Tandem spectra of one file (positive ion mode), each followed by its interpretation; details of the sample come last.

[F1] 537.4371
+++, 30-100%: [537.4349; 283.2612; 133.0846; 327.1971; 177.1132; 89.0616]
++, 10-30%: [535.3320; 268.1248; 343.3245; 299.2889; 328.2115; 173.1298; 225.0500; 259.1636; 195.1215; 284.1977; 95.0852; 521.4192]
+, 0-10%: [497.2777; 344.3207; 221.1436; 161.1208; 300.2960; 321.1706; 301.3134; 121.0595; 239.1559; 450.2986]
Composition C29H61O8+; not identified further. A better scan would help confirm this. Elutes at 7.5 min.

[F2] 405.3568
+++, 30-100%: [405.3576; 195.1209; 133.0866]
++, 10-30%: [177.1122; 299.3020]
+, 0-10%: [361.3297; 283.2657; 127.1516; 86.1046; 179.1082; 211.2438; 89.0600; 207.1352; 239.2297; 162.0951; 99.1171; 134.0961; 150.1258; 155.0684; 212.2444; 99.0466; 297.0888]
Composition C23H49O5+; not identified further. A better scan would help confirm this. Elutes at 7.6 min.

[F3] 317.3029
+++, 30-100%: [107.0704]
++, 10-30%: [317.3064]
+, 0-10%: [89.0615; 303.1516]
Ion formula probably C19H41O3+. A better scan would help confirm this. Elutes at 7.6 min.
Peak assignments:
  107.0704 = C4H11O3+
  317.3064 = C19H41O3+ precursor

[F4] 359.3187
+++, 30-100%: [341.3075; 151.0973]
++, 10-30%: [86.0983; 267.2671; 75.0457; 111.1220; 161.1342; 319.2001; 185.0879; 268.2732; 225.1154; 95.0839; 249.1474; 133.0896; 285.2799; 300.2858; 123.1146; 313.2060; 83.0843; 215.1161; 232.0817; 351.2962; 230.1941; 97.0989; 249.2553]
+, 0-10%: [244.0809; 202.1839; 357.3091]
Neutral losses: H2O to 341.3075. Fragments with one fitting formula: 83.0843 C6H11+. Elutes at 7.6 min.

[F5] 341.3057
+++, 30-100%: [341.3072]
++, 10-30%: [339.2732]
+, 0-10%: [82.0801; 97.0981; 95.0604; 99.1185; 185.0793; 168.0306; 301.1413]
Ion formula probably C21H41O3+. A better scan would help confirm this. Elutes at 7.7 min.

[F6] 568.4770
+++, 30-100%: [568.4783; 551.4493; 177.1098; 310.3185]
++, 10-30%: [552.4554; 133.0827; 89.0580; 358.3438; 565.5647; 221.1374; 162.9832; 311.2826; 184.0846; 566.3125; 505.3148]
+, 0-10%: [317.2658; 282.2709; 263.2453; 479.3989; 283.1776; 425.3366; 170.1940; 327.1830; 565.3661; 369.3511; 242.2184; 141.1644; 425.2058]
Composition C30H66NO8+; not identified further. A better scan would help confirm this. Elutes at 7.8 min.

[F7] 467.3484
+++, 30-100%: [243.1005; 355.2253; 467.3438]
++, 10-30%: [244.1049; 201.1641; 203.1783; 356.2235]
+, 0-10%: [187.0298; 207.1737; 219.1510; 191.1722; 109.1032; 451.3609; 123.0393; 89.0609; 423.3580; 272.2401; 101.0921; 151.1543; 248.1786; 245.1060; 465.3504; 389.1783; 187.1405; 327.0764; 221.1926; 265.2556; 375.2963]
Ion formula probably C31H47O3+. A better scan would help confirm this. Elutes at 7.9 min.
Peak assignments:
  201.1641 = C15H21+
  203.1783 = C15H23+
  207.1737 = C14H23O+
  243.1005 = C15H15O3+
  355.2253 = C23H31O3+ (C8H16 lost)

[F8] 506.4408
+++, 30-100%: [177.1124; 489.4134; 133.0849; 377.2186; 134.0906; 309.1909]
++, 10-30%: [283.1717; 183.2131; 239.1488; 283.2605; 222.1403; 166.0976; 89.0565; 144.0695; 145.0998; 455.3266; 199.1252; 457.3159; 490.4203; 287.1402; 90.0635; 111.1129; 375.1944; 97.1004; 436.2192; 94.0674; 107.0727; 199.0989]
Ion formula probably C28H60NO6+. Elutes at 7.9 min.

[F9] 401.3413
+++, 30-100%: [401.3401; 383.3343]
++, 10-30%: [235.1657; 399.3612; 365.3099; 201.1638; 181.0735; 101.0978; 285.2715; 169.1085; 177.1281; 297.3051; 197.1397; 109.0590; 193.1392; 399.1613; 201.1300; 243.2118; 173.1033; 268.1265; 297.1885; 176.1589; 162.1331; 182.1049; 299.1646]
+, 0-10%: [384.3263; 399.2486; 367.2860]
Composition C27H45O2+; not identified further. Much of the strong signal is not assigned to this ion. Elutes at 8.0 min.

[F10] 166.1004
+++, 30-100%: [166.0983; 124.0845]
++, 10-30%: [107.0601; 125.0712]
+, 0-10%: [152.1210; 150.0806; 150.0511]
Ion formula probably C6H17NO2P+. A better scan would help confirm this. Elutes at 8.1 min.

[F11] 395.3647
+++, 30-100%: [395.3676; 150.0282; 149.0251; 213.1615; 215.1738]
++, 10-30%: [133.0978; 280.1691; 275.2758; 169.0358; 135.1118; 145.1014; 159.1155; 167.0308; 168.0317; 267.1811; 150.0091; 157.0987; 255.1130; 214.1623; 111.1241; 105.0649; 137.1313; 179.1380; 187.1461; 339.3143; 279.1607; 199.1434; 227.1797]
Composition C29H47+; not identified further. A better scan would help confirm this. Much of the strong signal is not assigned to this ion. Elutes at 8.3 min.

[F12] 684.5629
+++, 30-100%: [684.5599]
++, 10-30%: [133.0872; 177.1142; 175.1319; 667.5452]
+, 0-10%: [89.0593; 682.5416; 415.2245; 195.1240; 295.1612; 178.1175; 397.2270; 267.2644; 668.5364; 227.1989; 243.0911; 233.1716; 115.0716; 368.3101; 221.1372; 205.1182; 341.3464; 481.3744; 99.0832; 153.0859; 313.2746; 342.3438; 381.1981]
Ion formula probably C36H78NO10+. Elutes at 8.3 min.

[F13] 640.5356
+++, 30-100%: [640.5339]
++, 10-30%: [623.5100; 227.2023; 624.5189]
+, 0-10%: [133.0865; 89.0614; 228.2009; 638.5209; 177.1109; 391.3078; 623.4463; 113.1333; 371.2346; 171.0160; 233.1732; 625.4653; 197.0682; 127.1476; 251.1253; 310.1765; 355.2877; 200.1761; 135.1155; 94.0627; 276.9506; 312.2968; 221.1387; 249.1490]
Ion C34H74NO9+, likely [M+NH4]+ of C34H70O9; structure open. Elutes at 8.3 min.

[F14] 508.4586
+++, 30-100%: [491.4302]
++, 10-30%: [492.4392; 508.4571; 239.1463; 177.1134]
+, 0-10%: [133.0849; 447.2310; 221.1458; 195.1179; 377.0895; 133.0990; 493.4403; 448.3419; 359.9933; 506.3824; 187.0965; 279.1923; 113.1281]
Ion C28H62NO6+, likely [M+NH4]+ of C28H58O6; structure open. Likely class: Organooxygen compounds. A better scan would help confirm this. Elutes at 8.4 min.
Candidates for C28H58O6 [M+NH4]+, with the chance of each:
  2-[2-[2-[2-(2-octadecoxyethoxy)ethoxy]ethoxy]ethoxy]ethanol, CCCCCCCCCCCCCCCCCCOCCOCCOCCOCCOCCO (0.36)
  something else (0.64)
Peak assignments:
  187.0965 = C9H15O4+
  491.4302 = C28H59O6+ (NH3 lost)
  508.4571 = C28H62NO6+ precursor

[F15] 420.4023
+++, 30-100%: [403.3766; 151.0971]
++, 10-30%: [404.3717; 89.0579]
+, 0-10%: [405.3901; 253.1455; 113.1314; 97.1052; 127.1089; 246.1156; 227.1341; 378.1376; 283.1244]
Ion formula probably C24H54NO4+. A better scan would help confirm this. Elutes at 8.4 min.
Peak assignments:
  113.1314 = C8H17+
  151.0971 = C6H15O4+
  403.3766 = C24H51O4+ (NH3 lost)
  404.3717 = C23H50NO4+ (CH4 lost)

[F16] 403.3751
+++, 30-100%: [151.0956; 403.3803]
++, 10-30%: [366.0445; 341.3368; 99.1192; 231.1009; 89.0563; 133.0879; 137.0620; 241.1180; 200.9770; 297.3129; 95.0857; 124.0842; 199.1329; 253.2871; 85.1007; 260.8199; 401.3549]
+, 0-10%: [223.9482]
[M+H]+ of C24H50O4; a weak lead is 2-[2-(2-octadecoxyethoxy)ethoxy]ethanol, CCCCCCCCCCCCCCCCCCOCCOCCOCCO or something close to it. Elutes at 8.4 min.

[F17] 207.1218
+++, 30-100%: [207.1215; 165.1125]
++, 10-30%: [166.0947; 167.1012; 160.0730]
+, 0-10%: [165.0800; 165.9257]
Ion formula probably C8H16N4NaO+. This ion alone may not settle the call. Elutes at 8.4 min.
Peak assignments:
  165.1125 = C8H13N4+ (H3NaO lost)
  166.0947 = C6H13N3NaO+ (C2H3N lost)
  207.1215 = C8H16N4NaO+ precursor

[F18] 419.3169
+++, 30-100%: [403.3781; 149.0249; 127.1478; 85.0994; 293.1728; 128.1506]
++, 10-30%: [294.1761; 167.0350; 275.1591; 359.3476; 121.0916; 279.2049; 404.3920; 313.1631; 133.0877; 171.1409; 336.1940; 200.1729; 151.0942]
Composition C26H43O4+; not identified further. A better scan would help confirm this. Much of the strong signal is not assigned to this ion. Elutes at 8.5 min.

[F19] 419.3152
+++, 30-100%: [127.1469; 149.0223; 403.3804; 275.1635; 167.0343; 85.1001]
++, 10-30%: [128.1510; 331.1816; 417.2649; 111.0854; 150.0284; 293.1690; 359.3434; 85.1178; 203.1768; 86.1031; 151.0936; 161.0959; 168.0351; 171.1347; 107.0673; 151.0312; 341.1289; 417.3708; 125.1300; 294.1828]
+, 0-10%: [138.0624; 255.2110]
Composition C26H43O4+; not identified further. A better scan would help confirm this. Elutes at 8.5 min.
Peak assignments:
  85.1001 = C6H13+
  127.1469 = C9H19+
  149.0223 = C8H5O3+
  161.0959 = C11H13O+
  167.0343 = C8H7O4+
  255.2110 = C19H27+ (C7H16O4 lost)
  275.1635 = C17H23O3+ (C9H20O lost)
  294.1828 = C17H26O4+•

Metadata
Source: Homo sapiens
MS platform: maXis
Preparation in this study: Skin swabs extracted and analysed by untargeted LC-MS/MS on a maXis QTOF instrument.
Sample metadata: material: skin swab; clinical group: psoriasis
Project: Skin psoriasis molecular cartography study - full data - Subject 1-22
Tags: Skin, Psoriasis
